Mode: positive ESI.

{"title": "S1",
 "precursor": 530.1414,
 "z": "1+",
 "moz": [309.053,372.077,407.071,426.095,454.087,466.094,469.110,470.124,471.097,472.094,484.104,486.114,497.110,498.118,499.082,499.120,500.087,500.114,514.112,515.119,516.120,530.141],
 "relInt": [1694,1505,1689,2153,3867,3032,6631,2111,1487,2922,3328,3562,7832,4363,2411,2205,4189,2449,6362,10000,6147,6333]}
Tentative composition C29H24NO9+. Class: Pyrroles. RT = 2.6 min.
Peaks: 530.141 C29H24NO9+ (precursor); 514.112 C28H20NO9+ loss of CH4; 498.118 C28H20NO8+ loss of CH4O; 486.114 C27H20NO8+ loss of C2H4O; 484.104 C27H18NO8+ loss of C2H6O; 470.124 C27H20NO7+ loss of C2H4O2; 466.094 C27H16NO7+ loss of C2H8O2; 454.087 C26H16NO7+ loss of C3H8O2; 426.095 C25H16NO6+ loss of C4H8O3

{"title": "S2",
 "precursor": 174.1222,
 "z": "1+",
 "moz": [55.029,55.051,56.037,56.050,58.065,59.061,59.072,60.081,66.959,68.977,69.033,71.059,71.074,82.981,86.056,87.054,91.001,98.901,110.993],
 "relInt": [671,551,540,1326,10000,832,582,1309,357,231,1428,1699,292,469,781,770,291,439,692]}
Tentative composition C7H16N3O2+. RT = 2.4 min.
Peaks: 87.054 C3H7N2O+ loss of C4H9NO; 71.059 C3H7N2+ loss of C4H9NO2; 69.033 C4H5O+ loss of C3H11N3O; 60.081 C3H10N+ loss of C4H6N2O2; 59.061 C2H7N2+ loss of C5H9NO2; 58.065 C3H8N+ loss of C4H8N2O2; 56.050 C3H6N+ loss of C4H10N2O2; 55.029 C2H3N2+ loss of C5H13NO2

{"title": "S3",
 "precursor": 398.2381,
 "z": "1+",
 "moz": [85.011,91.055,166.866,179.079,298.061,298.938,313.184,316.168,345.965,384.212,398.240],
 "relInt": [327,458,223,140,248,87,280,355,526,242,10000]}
Tentative composition C21H33N3NaO3+. Another ion of the same compound would help confirm this. RT = 2.7 min

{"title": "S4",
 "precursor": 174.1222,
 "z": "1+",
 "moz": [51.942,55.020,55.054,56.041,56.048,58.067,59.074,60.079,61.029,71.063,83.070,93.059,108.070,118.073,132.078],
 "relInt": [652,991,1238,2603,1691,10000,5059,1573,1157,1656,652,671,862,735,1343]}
Small ions: 61.029 C2H5O2+, 55.054 C4H7+. RT = 3.2 min

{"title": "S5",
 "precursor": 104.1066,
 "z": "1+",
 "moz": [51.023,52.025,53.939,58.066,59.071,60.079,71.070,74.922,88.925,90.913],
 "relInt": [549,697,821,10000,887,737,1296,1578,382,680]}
Ion formula C5H14NO+; adduct and structure open. Class: Organonitrogen compounds. This scan alone may not settle the call. RT = 3.5 min.
Peaks: 58.066 C3H8N+ loss of C2H6O

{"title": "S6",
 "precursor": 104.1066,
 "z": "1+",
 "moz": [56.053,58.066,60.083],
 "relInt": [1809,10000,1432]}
Choline, C[N+](C)(C)CCO; C5H14NO, [M]+. No standard was run. Class: Organonitrogen compounds. RT = 3.2 min.
Peaks: 58.066 C3H8N+ dimethyliminium
Structure candidates for C5H14NO [M]+, most likely first: Choline, C[N+](C)(C)CCO (91%); something else (9%)

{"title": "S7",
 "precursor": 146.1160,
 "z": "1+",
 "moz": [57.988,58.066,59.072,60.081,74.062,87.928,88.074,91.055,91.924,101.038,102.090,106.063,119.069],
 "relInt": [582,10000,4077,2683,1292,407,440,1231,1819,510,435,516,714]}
Tentative composition C7H16NO2+. RT = 4.0 min.
Peaks: 102.090 C5H12NO+ loss of C2H4O; 88.074 C4H10NO+ loss of C3H6O; 60.081 C3H10N+ loss of C4H6O2; 58.066 C3H8N+ loss of C4H8O2

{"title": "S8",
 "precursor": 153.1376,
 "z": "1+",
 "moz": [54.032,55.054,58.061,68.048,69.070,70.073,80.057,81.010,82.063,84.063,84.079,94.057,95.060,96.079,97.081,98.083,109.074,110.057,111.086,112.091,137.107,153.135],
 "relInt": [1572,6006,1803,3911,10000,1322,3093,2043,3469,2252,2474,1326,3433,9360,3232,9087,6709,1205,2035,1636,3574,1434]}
Ion formula C9H17N2+; adduct and structure open. Some main peaks are unassigned, so the spectrum may be mixed. RT = 3.9 min

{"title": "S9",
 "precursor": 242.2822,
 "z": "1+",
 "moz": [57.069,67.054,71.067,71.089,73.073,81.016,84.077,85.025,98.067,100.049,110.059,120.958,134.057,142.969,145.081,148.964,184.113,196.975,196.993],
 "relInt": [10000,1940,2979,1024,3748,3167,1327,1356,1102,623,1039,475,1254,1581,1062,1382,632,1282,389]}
Tentative composition C16H36N+. Some main peaks are unassigned, so the spectrum may be mixed. RT = 3.4 min

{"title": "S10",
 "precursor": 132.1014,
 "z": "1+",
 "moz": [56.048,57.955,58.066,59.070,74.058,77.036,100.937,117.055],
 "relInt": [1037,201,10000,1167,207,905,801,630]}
Ion formula C6H14NO2+; adduct and structure open. This scan alone may not settle the call. RT = 4.4 min.
Peaks: 58.066 C3H8N+ loss of C3H6O2; 56.048 C3H6N+ loss of C3H8O2

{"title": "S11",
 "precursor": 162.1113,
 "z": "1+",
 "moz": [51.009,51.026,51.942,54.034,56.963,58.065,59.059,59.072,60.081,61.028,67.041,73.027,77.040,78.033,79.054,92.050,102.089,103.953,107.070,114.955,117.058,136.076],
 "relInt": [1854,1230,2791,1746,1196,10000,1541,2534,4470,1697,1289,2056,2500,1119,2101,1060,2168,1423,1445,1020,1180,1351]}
Tentative composition C7H16NO3+. RT = 3.4 min.
Peaks: 107.070 C4H11O3+ loss of C3H5N; 92.050 C6H6N+ loss of CH10O3; 79.054 C6H7+ loss of CH9NO3; 78.033 C5H4N+ loss of C2H12O3; 77.040 C6H5+ loss of CH11NO3; 61.028 C2H5O2+ loss of C5H11NO; 60.081 C3H10N+ loss of C4H6O3; 58.065 C3H8N+ loss of C4H8O3; 54.034 C3H4N+ loss of C4H12O3; 51.009 H3O3+ loss of C7H13N

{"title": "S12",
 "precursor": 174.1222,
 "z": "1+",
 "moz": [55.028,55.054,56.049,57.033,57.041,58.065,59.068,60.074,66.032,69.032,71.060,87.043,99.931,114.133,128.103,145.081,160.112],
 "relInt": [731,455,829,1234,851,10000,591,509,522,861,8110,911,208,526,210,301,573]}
Tentative composition C7H16N3O2+. This scan alone may not settle the call. RT = 3.8 min.
Peaks: 87.043 C4H7O2+ loss of C3H9N3; 71.060 C3H7N2+ loss of C4H9NO2; 69.032 C4H5O+ loss of C3H11N3O; 66.032 C4H4N+ loss of C3H12N2O2; 58.065 C3H8N+ loss of C4H8N2O2; 57.033 C3H5O+ loss of C4H11N3O; 56.049 C3H6N+ loss of C4H10N2O2; 55.054 C4H7+ loss of C3H9N3O2; 55.028 C2H3N2+ loss of C5H13NO2

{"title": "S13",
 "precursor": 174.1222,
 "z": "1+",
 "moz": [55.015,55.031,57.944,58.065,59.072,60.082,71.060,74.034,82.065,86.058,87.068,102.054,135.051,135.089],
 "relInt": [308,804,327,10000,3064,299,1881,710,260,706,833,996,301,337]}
Tentative composition C7H16N3O2+. RT = 4.4 min.
Peaks: 102.054 C4H8NO2+ loss of C3H8N2; 71.060 C3H7N2+ loss of C4H9NO2; 58.065 C3H8N+ loss of C4H8N2O2

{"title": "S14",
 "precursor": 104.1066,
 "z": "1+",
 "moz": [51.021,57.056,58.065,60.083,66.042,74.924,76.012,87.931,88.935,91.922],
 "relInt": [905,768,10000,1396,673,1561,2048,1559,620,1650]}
Ion formula C5H14NO+; adduct and structure open. Class: Organonitrogen compounds. This scan alone may not settle the call. RT = 4.3 min.
Peaks: 58.065 C3H8N+ loss of C2H6O

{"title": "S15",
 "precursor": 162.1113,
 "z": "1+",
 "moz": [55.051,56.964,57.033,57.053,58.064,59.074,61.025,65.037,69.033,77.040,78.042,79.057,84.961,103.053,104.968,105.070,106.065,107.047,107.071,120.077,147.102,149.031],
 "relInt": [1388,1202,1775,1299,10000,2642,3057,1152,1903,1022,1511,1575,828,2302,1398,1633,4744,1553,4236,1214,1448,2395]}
Tentative composition C7H16NO3+. RT = 2.2 min

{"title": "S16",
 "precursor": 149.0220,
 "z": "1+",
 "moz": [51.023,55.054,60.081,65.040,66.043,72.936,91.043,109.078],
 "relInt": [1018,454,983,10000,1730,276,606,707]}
Ranked ion formulas (unconfirmed): C8H5O3+ (45% of fragment height). Top candidate: [M+H]+ of C8H4O3. Under C8H5O3+: fragments: 65.040 C5H5+, 51.023 C4H3+. RT = 3.5 min

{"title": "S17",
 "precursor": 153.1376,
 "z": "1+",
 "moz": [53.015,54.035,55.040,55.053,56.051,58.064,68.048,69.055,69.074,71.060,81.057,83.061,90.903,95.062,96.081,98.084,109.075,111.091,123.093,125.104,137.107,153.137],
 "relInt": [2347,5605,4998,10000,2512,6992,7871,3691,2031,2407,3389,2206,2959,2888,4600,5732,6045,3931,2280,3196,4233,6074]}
Ion formula C9H17N2+; adduct and structure open. Class: Azepanes. This scan alone may not settle the call. RT = 3.3 min.
Peaks: 153.137 C9H17N2+ (precursor); 137.107 C8H13N2+ loss of CH4; 123.093 C7H11N2+ loss of C2H6; 111.091 C6H11N2+ loss of C3H6; 109.075 C6H9N2+ loss of C3H8; 96.081 C6H10N+ loss of C3H7N; 95.062 C5H7N2+ loss of C4H10; 83.061 C4H7N2+ loss of C5H10; 71.060 C3H7N2+ loss of C6H10; 56.051 C3H6N+ loss of C6H11N; 55.053 C4H7+ loss of C5H10N2; 54.035 C3H4N+ loss of C6H13N

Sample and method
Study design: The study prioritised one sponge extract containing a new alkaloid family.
Run type: standard
Method: UPLC-QTOF MS/MS, Agilent 6545
Project: Marine Specimens Lab
